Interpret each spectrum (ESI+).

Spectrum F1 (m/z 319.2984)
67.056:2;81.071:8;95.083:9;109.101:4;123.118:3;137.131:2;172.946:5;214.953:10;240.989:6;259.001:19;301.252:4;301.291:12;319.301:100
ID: Tentative composition C22H39O+. A better scan would help confirm this. It comes off at 231 s.

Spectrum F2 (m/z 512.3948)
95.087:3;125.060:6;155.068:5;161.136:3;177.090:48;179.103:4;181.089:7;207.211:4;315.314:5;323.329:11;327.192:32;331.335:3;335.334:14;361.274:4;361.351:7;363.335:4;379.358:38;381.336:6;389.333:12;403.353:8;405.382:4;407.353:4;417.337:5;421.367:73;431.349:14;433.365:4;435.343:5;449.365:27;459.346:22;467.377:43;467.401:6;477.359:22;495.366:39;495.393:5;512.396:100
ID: C29H54NO6+; most likely C29H50O6 as [M+NH4]+. No structure assigned. Confidence 0.85. It comes off at 232 s.
Peak formulas, by exact mass: 512.396 precursor; 495.366 C29H51O6+ loss of NH3; 477.359 C29H49O5+ loss of H2O + NH3; 467.377 C28H51O5+ loss of CH3NO; 459.346 C29H47O4+ loss of 2 H2O + NH3; 449.365 C28H49O4+ loss of CH5NO2; 433.365 C28H49O3+ loss of CH5NO3; 431.349 C28H47O3+ loss of CH7NO3; 421.367 C27H49O3+ loss of C2H5NO3; 417.337 C27H45O3+ loss of C2H9NO3; 407.353 C26H47O3+; 381.336 C24H45O3+; 379.358 C25H47O2+; 331.335 C24H43+; 323.329 C22H43O+; 207.211 C15H27+; 177.090 C11H13O2+; 125.060 C7H9O2+

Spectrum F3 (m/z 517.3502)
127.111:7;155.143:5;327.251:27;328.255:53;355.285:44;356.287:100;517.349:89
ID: Ion formula C29H50NaO6+; adduct and structure open. Another ion of the same compound would help confirm this. It comes off at 232 s.

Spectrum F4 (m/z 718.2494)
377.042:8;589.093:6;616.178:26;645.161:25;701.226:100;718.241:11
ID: Candidate ion formulas, none certain: C38H40NO13+, score 0.36; C35H41FNO14+, score 0.11. Mass differences fit NH3 to 701.226. It comes off at 233 s.

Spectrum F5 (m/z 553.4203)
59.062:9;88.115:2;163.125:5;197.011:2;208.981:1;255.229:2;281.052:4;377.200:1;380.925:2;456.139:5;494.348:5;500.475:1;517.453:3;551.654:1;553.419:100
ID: Tentative composition C31H57N2O6+. Another ion of the same compound would help confirm this. It comes off at 235 s.

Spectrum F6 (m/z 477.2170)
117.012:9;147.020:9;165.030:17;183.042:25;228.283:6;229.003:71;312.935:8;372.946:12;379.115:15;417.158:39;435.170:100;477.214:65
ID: Tentative composition C22H39O7P2+. Confidence 0.74. It comes off at 241 s.
Peak formulas, by exact mass: 477.214 precursor; 435.170 C19H33O7P2+ loss of C3H6; 417.158 C19H31O6P2+ loss of C3H8O; 165.030 C5H10O4P+; 147.020 C5H8O3P+

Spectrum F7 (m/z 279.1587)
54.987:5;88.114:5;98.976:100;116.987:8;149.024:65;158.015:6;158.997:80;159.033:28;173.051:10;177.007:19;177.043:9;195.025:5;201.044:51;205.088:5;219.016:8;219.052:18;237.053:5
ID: Likely calcium adduct ion: CaC10H27N2O4+. Confidence 0.73. It comes off at 242 s.

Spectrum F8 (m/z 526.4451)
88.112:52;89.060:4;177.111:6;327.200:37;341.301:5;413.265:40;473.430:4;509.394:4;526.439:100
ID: Small ions: 89.060 C4H9O2+, 88.112 C5H14N+. It comes off at 243 s.

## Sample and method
Method: positive mode
Run type: pooled QC
Project: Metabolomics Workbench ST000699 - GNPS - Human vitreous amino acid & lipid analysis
Tags: Metabolomics Workbench, ST000699, MS analysis
